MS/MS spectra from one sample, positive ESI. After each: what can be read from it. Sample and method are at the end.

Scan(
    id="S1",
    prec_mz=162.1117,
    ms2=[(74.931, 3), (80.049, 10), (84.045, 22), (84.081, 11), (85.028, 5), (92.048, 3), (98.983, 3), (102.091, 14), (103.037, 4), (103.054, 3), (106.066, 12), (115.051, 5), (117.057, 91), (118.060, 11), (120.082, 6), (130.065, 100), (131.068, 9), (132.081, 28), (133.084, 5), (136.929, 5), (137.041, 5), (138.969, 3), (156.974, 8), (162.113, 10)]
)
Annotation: Composition C7H16NO3+; not identified further. Much of the strong signal is not assigned to this ion. Eluted at 0.3 min.

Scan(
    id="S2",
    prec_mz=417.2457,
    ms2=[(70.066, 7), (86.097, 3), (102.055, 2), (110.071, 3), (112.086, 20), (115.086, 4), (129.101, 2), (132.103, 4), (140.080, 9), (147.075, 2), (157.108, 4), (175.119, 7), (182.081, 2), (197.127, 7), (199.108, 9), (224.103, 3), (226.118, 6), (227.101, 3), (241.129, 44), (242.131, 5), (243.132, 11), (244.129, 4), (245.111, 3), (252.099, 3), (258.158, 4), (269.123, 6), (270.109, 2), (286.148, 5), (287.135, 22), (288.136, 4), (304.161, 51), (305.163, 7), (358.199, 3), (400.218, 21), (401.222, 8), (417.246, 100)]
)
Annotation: Tentatively Arg-Glu-Ile, CCC(C)C(NC(=O)C(CCC(=O)O)NC(=O)C(N)CCCN=C(N)N)C(=O)O or a related isomer (C17H32N6O6, [M+H]+). Likely class: Polypeptides. Eluted at 0.5 min.
Assigned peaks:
  70.066: C4H8N+
  86.097: C5H12N+
  102.055: C4H8NO2+
  110.071: C5H8N3+
  112.086: C5H10N3+
  115.086: C5H11N2O+
  132.103: C6H14NO2+
  140.080: C6H10N3O+
  147.075: C5H11N2O3+
  157.108: C6H13N4O+
  175.119: C6H15N4O2+
  197.127: C10H17N2O2+
  199.108: C9H15N2O3+
  224.103: C10H14N3O3+
  226.118: C10H16N3O3+
  241.129: C10H17N4O3+
  245.111: C10H17N2O5+
  258.158: C15H20N3O+
  269.123: C11H17N4O4+
  286.148: C11H20N5O4+
  287.135: C11H19N4O5+
  304.161: C11H22N5O5+
  400.218: C17H30N5O6+
  417.246: C17H33N6O6+ precursor
Candidates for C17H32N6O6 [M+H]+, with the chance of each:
  Arg-Glu-Ile, CCC(C)C(NC(=O)C(CCC(=O)O)NC(=O)C(N)CCCN=C(N)N)C(=O)O, p=16%
  Arg-Glu-Leu, CC(C)CC(NC(=O)C(CCC(=O)O)NC(=O)C(N)CCCN=C(N)N)C(=O)O, p=10%
  none of these, p=74%

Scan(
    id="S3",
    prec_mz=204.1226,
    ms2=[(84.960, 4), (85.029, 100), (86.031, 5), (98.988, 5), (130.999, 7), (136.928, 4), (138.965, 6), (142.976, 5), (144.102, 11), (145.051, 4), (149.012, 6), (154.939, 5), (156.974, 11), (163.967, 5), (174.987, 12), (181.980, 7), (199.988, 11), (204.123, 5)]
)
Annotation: Likely Acetylcarnitine, CC(=O)OC(CC(=O)O)C[N+](C)(C)C (C9H18NO4, [M]+). This scan alone may not settle the call. Eluted at 0.3 min.
Assigned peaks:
  85.029: C4H5O2+ acylcarnitine marker
  144.102: C7H14NO2+
  204.123: C9H18NO4+ precursor
Candidates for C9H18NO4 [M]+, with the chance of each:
  Acetylcarnitine, CC(=O)OC(CC(=O)O)C[N+](C)(C)C, p=80%
  none of these, p=20%

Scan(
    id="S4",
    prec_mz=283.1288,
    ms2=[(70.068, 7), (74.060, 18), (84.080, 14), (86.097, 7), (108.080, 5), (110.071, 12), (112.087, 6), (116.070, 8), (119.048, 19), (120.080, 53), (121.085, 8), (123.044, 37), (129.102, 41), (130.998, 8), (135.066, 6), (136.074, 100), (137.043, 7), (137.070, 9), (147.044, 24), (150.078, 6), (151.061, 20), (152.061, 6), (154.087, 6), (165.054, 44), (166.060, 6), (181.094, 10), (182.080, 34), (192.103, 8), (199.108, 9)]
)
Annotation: Ion C13H19N2O5+, likely [M+H]+ of C13H18N2O5; structure open. Likely class: Carboxylic acids and derivatives. Eluted at 0.5 min.
Assigned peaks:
  74.060: C3H8NO+
  84.080: C5H10N+
  86.097: C5H12N+
  108.080: C7H10N+
  116.070: C5H10NO2+
  119.048: C8H7O+
  123.044: C7H7O2+
  130.998: C4H3O5+
  136.074: C8H10NO+
  137.043: C4H9O5+
  137.070: C7H9N2O+
  147.044: C9H7O2+
  154.087: C8H12NO2+
  165.054: C9H9O3+
  182.080: C9H12NO3+
  192.103: C11H14NO2+
  199.108: C9H15N2O3+
Candidates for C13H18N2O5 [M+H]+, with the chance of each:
  Thr-Tyr, CC(O)C(N)C(=O)NC(Cc1ccc(O)cc1)C(=O)O, p=47%
  CC(OC(=O)C(N)Cc1ccc(O)cc1)C(N)C(=O)O, p=3%
  none of these, p=50%

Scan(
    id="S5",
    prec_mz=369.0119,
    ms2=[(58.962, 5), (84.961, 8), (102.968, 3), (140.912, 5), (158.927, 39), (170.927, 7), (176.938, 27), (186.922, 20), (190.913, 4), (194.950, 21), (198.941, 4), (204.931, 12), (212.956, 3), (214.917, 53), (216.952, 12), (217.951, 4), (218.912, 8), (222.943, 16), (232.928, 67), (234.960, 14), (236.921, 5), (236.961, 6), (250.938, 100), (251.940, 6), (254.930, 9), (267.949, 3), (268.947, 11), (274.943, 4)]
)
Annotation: Reads as inorganic or metal-containing ion. Eluted at 0.2 min.

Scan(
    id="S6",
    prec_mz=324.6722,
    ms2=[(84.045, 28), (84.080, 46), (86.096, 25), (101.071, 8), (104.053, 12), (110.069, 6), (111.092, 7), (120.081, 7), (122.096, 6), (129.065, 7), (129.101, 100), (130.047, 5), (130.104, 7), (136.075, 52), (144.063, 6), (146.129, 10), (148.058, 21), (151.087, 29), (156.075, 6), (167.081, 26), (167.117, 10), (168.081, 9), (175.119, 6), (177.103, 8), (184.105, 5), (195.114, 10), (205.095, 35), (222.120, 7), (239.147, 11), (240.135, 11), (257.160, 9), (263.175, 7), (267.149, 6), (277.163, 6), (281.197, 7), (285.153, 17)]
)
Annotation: Low-mass fragments fit 122.096 C8H12N+, 111.092 C6H11N2+, 101.071 C4H9N2O+, 86.096 C5H12N+, 84.080 C5H10N+, 84.045 C4H6NO+. Eluted at 0.6 min.

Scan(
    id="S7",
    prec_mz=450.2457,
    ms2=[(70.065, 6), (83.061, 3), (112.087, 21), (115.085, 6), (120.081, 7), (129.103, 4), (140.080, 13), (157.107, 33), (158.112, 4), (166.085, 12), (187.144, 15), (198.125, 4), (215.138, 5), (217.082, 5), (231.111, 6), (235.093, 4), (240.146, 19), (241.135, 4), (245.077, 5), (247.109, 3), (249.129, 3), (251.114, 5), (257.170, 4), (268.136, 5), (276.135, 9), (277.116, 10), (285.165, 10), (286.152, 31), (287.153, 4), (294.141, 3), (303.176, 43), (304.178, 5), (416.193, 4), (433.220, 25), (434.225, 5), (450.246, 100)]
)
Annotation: [M+H]+ of C20H31N7O5; probably Arg-Gln-Phe, NC(=O)CCC(NC(=O)C(N)CCCN=C(N)N)C(=O)NC(Cc1ccccc1)C(=O)O or a near isomer. Likely class: Polypeptides. Eluted at 0.6 min.
Assigned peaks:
  70.065: C4H8N+
  83.061: C4H7N2+
  112.087: C5H10N3+
  157.107: C6H13N4O+
  166.085: C9H12NO2+
  187.144: C9H19N2O2+
  198.125: C14H16N+
  215.138: C10H19N2O3+
  231.111: C13H15N2O2+
  235.093: C9H11N6O2+
  245.077: C10H9N6O2+
  249.129: C7H17N6O4+
  251.114: C11H15N4O3+
  257.170: C10H21N6O2+
  277.116: C14H17N2O4+
  285.165: C11H21N6O3+
  286.152: C16H20N3O2+
  294.141: C14H20N3O4+
  303.176: C11H23N6O4+
  433.220: C20H29N6O5+
  450.246: C20H32N7O5+ precursor
Candidates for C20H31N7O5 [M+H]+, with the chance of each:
  Arg-Gln-Phe, NC(=O)CCC(NC(=O)C(N)CCCN=C(N)N)C(=O)NC(Cc1ccccc1)C(=O)O, p=73%
  none of these, p=27%

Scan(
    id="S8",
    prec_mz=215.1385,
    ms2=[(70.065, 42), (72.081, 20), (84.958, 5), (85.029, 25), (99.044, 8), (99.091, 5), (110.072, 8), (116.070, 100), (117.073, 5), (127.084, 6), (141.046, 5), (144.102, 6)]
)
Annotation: [M+H]+ of C10H18N2O3; probably Valylproline, CC(C)C(N)C(=O)N1CCCC1C(=O)O or a near isomer. Likely class: Carboxylic acids and derivatives. Eluted at 0.4 min.
Assigned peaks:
  70.065: C4H8N+
  72.081: C4H10N+
  85.029: C4H5O2+
  99.044: C5H7O2+
  99.091: C5H11N2+
  116.070: C5H10NO2+
  144.102: C7H14NO2+
Candidates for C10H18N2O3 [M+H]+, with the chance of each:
  Valylproline, CC(C)C(N)C(=O)N1CCCC1C(=O)O, p=73%
  none of these, p=27%

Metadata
Organism or sample type: Mus musculus
Acquired on: impact
Study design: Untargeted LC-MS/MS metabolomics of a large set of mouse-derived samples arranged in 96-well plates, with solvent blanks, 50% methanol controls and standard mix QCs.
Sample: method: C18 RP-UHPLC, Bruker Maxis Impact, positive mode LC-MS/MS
Keywords: GNPS, Metabolomics, mus musculus
Accession: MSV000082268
